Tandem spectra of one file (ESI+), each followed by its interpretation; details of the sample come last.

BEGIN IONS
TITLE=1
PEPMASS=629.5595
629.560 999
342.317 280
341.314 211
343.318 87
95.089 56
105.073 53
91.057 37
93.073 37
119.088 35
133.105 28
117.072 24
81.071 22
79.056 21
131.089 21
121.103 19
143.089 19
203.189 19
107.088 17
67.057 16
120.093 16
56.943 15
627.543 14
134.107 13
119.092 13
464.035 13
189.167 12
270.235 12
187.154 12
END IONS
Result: Unknown. Eluted at 782 s. CE 15.

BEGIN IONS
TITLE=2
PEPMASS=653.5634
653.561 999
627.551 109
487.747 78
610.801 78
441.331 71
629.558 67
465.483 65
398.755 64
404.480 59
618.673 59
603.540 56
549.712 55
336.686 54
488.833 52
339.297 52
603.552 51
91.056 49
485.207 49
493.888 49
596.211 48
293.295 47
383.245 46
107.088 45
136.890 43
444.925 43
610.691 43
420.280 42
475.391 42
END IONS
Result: The ion is C42H78KO2+. Another ion of the same compound would help confirm this. Eluted at 799 s. CE 15.

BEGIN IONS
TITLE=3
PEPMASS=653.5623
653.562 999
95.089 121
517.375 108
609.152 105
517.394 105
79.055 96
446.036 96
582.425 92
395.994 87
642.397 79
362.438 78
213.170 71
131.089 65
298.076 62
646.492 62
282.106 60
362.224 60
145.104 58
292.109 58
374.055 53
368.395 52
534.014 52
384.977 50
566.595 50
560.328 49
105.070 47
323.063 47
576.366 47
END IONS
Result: Best ion formula, uncertain: C42H78KO2+. Another ion of the same compound would help confirm this. Eluted at 731 s. CE 15.

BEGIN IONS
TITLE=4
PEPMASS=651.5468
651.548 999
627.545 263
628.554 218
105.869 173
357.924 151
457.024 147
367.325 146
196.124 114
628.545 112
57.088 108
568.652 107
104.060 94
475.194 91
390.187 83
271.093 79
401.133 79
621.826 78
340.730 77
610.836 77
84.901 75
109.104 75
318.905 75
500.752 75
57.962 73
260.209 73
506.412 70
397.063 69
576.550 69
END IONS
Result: The ion is C42H76KO2+. Another ion of the same compound would help confirm this. Eluted at 746 s. CE 15.

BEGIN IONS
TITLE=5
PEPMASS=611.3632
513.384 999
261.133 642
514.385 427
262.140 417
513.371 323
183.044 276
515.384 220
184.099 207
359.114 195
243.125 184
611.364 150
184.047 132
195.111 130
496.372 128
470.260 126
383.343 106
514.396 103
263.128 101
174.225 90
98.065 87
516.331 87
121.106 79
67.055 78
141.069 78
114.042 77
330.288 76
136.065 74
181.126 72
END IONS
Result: Losses from the precursor: H3PO4 to 513.384. Eluted at 788 s. CE 15.

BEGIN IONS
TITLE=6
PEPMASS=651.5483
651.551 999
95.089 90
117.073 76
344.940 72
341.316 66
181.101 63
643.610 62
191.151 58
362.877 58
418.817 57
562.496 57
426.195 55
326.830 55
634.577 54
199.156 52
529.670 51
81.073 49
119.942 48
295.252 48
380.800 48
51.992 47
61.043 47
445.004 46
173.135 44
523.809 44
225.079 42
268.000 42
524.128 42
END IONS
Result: Best ion formula, uncertain: C42H76KO2+. Another ion of the same compound would help confirm this. Eluted at 766 s. CE 15.

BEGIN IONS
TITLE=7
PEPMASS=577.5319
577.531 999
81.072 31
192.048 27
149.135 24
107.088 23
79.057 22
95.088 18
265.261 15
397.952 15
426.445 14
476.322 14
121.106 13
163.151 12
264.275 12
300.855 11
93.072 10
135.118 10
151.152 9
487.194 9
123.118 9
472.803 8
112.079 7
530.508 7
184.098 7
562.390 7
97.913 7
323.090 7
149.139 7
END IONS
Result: No confident match or formula. Eluted at 792 s. CE 15.

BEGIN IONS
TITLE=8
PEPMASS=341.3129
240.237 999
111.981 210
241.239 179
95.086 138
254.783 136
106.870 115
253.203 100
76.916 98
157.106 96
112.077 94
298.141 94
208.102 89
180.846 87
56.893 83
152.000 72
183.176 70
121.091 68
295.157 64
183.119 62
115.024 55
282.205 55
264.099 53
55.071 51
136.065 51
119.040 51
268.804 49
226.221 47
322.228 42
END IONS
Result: No annotation. Eluted at 775 s. CE 15.

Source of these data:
Mass spectrometer: Waters SYNAPT G2-S
